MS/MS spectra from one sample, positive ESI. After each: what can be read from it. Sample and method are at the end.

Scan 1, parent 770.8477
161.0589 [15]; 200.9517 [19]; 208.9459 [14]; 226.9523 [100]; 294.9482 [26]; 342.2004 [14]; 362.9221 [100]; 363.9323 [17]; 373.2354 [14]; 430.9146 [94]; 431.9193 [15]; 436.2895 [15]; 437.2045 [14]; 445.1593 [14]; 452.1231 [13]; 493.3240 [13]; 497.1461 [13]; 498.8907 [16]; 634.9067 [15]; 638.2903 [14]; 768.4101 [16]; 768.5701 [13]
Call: Probably not a sample metabolite as such: salt cluster ion, C11H7O18F6Na10+. This scan alone may not settle the call. Eluted at 9.6 min.

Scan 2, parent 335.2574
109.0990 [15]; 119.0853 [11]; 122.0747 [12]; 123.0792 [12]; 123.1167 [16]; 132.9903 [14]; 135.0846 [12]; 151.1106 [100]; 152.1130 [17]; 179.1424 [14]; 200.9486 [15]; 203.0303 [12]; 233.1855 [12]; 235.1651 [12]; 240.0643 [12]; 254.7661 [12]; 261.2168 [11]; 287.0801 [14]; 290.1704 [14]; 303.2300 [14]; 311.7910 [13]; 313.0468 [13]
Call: Ion formula probably C21H35O3+. Much of the strong signal is not assigned to this ion. Eluted at 10.2 min.

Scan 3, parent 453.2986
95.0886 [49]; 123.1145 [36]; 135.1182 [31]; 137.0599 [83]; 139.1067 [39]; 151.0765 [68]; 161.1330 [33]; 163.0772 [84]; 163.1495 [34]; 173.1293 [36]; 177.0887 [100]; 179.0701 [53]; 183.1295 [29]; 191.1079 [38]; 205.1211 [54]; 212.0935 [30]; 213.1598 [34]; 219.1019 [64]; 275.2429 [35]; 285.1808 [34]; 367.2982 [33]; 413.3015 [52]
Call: Ion formula probably C29H41O4+. This scan alone may not settle the call. Eluted at 7.5 min.
Candidates, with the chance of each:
  dihydrocelastrol, Cc1c(O)c(O)cc2c1CC=C1C2(C)CCC2(C)C3CC(C)(C(=O)O)CCC3(C)CCC12C as [M+H]+ (14%)
  Chabrolobenzoquinone H, CC(=O)OC(CCC(C)=CCCC(C)=CCC1=CC(=O)C(C)=CC1=O)C(C)(O)CCC=C(C)C as [M+H-H2O]+ (3%)
  not listed (83%)
Annotated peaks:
  m/z 367.2982 C26H39O+ (C3H2O3 lost)
  m/z 285.1808 C19H25O2+
  m/z 219.1019 C13H15O3+
  m/z 205.1211 C13H17O2+
  m/z 191.1079 C12H15O2+
  m/z 179.0701 C10H11O3+
  m/z 177.0887 C11H13O2+
  m/z 163.1495 C12H19+
  m/z 161.1330 C12H17+
  m/z 151.0765 C9H11O2+
  m/z 137.0599 C8H9O2+
  m/z 135.1182 C10H15+

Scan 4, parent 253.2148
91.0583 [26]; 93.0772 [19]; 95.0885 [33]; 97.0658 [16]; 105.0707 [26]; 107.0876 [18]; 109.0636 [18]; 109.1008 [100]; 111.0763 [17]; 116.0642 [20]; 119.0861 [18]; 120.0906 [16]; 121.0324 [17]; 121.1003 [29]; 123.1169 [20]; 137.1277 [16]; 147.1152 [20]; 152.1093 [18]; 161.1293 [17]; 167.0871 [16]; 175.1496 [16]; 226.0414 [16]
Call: Ion formula probably C16H29O2+. Much of the strong signal is not assigned to this ion. Eluted at 7.3 min.

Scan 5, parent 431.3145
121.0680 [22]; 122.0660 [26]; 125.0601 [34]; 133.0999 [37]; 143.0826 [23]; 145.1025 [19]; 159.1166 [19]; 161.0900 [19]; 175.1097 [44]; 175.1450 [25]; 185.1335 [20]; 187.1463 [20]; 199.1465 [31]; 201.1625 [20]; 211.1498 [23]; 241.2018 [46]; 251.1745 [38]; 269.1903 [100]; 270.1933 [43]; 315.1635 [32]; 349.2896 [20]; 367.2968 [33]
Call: Ion formula probably C27H43O4+. Eluted at 7.2 min.
Annotated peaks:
  m/z 367.2968 C26H39O+ (CH2O2 + H2O lost)
  m/z 349.2896 C26H37+ (CH6O4 lost)
  m/z 269.1903 C19H25O+
  m/z 211.1498 C16H19+
  m/z 201.1625 C15H21+
  m/z 199.1465 C15H19+
  m/z 187.1463 C14H19+
  m/z 185.1335 C14H17+
  m/z 175.1097 C12H15O+
  m/z 159.1166 C12H15+
  m/z 145.1025 C11H13+
  m/z 133.0999 C10H13+
  m/z 125.0601 C7H9O2+

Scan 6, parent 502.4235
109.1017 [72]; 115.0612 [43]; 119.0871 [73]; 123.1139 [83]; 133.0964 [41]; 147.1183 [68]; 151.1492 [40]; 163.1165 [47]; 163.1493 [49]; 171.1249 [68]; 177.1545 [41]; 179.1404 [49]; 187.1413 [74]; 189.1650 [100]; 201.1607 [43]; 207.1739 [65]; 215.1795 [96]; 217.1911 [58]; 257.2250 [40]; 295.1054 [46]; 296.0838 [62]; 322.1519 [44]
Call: Ion formula probably C32H56NO3+. Eluted at 8.1 min.
Annotated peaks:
  m/z 257.2250 C19H29+
  m/z 215.1795 C16H23+
  m/z 207.1739 C14H23O+
  m/z 189.1650 C14H21+
  m/z 179.1404 C12H19O+
  m/z 163.1493 C12H19+
  m/z 151.1492 C11H19+
  m/z 147.1183 C11H15+
  m/z 109.1017 C8H13+

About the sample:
Species named by the depositors: Scleractinia
Mass spectrometer: maXis
Preparation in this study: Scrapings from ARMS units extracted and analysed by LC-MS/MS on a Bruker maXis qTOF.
Method: maXis qTOF LC-MS
Material: ARMS unit scrapings
Setting: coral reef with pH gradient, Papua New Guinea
Dataset: Papua New Guinea pH gradient ARMS
Tags: marine, coral, ARMS
Repository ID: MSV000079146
